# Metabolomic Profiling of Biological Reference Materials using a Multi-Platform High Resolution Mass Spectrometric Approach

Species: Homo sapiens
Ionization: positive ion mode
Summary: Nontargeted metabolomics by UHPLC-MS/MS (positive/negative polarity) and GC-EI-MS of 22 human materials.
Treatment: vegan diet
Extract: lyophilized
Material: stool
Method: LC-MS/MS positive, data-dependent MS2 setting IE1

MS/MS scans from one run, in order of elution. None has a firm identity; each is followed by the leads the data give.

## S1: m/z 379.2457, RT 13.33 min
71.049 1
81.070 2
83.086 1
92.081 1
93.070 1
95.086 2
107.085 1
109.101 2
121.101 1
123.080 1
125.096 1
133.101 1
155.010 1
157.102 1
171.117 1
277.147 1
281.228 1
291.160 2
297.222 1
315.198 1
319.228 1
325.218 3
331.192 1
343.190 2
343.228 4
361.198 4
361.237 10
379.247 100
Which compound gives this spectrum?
Small ions: 171.117 C13H15+, 157.102 C12H13+, 133.101 C10H13+, 125.096 C8H13O+, 123.080 C8H11O+, 121.101 C9H13+, 109.101 C8H13+, 107.085 C8H11+, 95.086 C7H11+, 93.070 C7H9+, 83.086 C6H11+, 81.070 C6H9+, 71.049 C4H7O+.

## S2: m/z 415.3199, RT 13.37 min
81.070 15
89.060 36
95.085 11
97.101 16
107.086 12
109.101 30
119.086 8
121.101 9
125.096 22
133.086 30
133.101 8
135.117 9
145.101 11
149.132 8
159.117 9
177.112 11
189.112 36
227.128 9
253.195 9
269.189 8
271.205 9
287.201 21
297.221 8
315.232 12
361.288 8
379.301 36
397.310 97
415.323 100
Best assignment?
Neutral losses: H2O to 397.310. Small ions: 159.117 C12H15+, 149.132 C11H17+, 145.101 C11H13+, 135.117 C10H15+, 133.101 C10H13+, 133.086 C6H13O3+, 125.096 C8H13O+, 121.101 C9H13+, 119.086 C9H11+, 109.101 C8H13+, 107.086 C8H11+, 97.101 C7H13+, 95.085 C7H11+, 89.060 C4H9O2+, 81.070 C6H9+. Possible markers: 133.086 (polyethylene glycol unit), 89.060 (polyethylene glycol unit).

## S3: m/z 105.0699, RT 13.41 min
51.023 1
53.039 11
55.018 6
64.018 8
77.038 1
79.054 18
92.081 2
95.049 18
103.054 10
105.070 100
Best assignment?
Ion formula C8H9+; adduct and structure open.

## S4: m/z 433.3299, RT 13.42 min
57.070 54 C4H9+
71.085 79 C5H11+
81.070 30 C6H9+
85.101 64 C6H13+
92.078 27
95.085 20 C7H11+
98.984 23
107.086 29 C8H11+
109.101 34 C8H13+
119.086 26 C9H11+
125.096 25 C8H13O+
133.101 22 C10H13+
135.117 23 C10H15+
145.101 21 C11H13+
149.024 50 C8H5O3+
159.117 28 C12H15+
173.132 26 C13H17+
213.164 24 C16H21+
215.180 22 C16H23+
253.195 49
269.189 21
287.199 23
379.301 35 C27H39O+ (loss of 3 H2O)
397.234 27
397.312 100
415.207 53
415.325 100
433.333 71 C27H45O4+ (precursor)
Annotation?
Ion formula C27H45O4+; adduct and structure open.

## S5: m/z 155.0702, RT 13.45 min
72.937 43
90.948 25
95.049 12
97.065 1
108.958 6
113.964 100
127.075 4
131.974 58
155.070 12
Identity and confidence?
Ion formula C8H11O3+; adduct and structure open. Much of the strong signal is not assigned to this ion.

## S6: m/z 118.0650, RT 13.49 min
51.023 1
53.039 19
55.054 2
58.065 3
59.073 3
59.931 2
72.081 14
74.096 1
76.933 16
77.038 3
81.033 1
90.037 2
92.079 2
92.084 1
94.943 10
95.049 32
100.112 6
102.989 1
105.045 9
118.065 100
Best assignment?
Ion formula C8H8N+; adduct and structure open.

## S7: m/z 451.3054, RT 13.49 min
81.070 87 C6H9+
85.065 69 C5H9O+
92.082 39
93.070 62 C7H9+
95.085 91 C7H11+
97.065 51 C6H9O+
99.081 94 C6H11O+
107.086 81 C8H11+
109.101 97 C8H13+
121.101 48 C9H13+
125.096 45 C8H13O+
133.101 74 C10H13+
135.117 88 C10H15+
137.059 40 C8H9O2+
137.096 65 C9H13O+
145.101 62 C11H13+
147.117 52 C11H15+
161.132 39 C12H17+
187.148 50 C14H19+
189.126 42
217.160 49
271.206 47 C19H27O+
286.824 47
299.201 49
303.228 46
379.300 72
397.274 99 C26H37O3+ (loss of 3 H2O)
415.285 100 C26H39O4+ (loss of 2 H2O)
What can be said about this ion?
Tentative composition C26H43O6+.

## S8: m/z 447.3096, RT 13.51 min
81.070 12 C6H9+
92.080 10
95.086 21 C7H11+
109.101 10 C8H13+
119.085 10 C9H11+
121.101 14 C9H13+
137.046 10
145.101 12 C11H13+
159.117 12 C12H15+
163.111 10 C11H15O+
184.073 22 C9H12O4+•
239.179 11 C18H23+
249.162 9
251.179 20
253.159 9
269.190 22 C19H25O+
271.205 9 C19H27O+
285.184 24 C19H25O2+
287.201 19 C19H27O2+
311.200 28
365.285 17 C26H37O+ (loss of CH6O4)
375.266 16
383.294 23 C26H39O2+ (loss of CH2O2 + H2O)
393.279 94 C27H37O2+ (loss of 3 H2O)
401.306 11 C26H41O3+ (loss of CH2O2)
411.292 100
429.256 19
429.305 79
What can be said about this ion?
Ion formula C27H43O5+; adduct and structure open. Likely class: Steroids and steroid derivatives.

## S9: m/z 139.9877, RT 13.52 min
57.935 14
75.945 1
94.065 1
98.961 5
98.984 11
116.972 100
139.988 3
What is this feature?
Reads as inorganic or metal-containing ion.

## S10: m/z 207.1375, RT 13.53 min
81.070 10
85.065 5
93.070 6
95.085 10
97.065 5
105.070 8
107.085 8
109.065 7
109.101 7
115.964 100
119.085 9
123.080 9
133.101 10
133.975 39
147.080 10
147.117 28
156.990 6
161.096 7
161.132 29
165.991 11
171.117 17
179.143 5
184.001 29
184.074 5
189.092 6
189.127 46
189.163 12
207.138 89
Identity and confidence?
Ion formula C13H19O2+; adduct and structure open.

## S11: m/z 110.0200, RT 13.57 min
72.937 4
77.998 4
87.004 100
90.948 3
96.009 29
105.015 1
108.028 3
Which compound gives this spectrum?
Reads as magnesium adduct ion (MgC2H4N3O+).

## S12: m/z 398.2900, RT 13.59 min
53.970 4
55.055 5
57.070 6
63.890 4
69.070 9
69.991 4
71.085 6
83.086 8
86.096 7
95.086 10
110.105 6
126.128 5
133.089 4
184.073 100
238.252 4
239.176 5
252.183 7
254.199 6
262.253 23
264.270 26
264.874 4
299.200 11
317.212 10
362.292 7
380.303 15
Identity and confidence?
Small ions: 126.128 C8H16N+, 95.086 C7H11+, 86.096 C5H12N+, 83.086 C6H11+, 71.085 C5H11+, 69.070 C5H9+, 57.070 C4H9+, 55.055 C4H7+.

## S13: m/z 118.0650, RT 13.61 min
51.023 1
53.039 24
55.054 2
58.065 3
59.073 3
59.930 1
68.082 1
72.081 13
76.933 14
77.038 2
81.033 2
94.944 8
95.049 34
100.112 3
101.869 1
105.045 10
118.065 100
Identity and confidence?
Ion formula C8H8N+; adduct and structure open.

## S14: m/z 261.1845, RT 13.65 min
69.070 2
81.070 3 C6H9+
95.085 7 C7H11+
99.080 2
105.070 2
107.085 3 C8H11+
121.101 4 C9H13+
131.049 8 C9H7O+
131.086 3 C10H11+
137.060 16 C8H9O2+
145.065 8 C10H9O+
145.101 5 C11H13+
147.080 2
151.075 3 C9H11O2+
159.081 4 C11H11O+
159.117 3 C12H15+
163.075 60 C10H11O2+ (loss of C7H14)
173.096 3 C12H13O+ (loss of C5H12O)
173.132 4 C13H17+ (loss of C4H8O2)
177.091 60 C11H13O2+ (loss of C6H12)
187.111 4 C13H15O+ (loss of C4H10O)
191.107 15 C12H15O2+ (loss of C5H10)
201.163 4
229.158 6 C16H21O+ (loss of CH4O)
243.139 3
243.172 3
243.212 4
261.185 100 C17H25O2+ (precursor)
What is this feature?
[M+H-H2O]+ of C17H26O3; best candidate, uncertain: Paradol, CCCCCCCC(=O)CCc1ccc(O)c(OC)c1. Likely class: Phenols.
Structure candidates for C17H26O3 [M+H-H2O]+, most likely first: Paradol, CCCCCCCC(=O)CCc1ccc(O)c(OC)c1 0.62; none of these 0.38

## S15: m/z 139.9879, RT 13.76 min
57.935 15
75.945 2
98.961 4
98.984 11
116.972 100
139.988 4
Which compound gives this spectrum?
Reads as inorganic or metal-containing ion.

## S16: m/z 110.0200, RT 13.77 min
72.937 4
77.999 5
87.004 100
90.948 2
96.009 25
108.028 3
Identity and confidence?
Reads as magnesium adduct ion (MgC2H4N3O+).

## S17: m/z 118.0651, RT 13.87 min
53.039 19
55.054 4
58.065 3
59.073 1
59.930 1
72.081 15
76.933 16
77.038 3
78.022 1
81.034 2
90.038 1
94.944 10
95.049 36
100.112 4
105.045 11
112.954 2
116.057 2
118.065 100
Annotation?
Ion formula C8H8N+; adduct and structure open.

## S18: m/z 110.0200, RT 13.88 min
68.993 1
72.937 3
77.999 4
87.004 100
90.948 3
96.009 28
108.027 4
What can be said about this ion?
Reads as magnesium adduct ion (MgC2H4N3O+).

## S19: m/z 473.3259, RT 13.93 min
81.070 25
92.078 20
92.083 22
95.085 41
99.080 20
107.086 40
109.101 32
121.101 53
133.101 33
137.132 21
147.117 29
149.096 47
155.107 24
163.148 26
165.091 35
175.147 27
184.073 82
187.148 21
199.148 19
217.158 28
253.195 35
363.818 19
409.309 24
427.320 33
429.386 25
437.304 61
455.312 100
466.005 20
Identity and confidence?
Neutral losses: CH2O2 to 427.320, CH2O2 + H2O to 409.309. Small ions: 165.091 C10H13O2+, 163.148 C12H19+, 155.107 C9H15O2+, 149.096 C10H13O+, 147.117 C11H15+, 137.132 C10H17+, 133.101 C10H13+, 121.101 C9H13+, 109.101 C8H13+, 107.086 C8H11+, 95.085 C7H11+, 81.070 C6H9+.
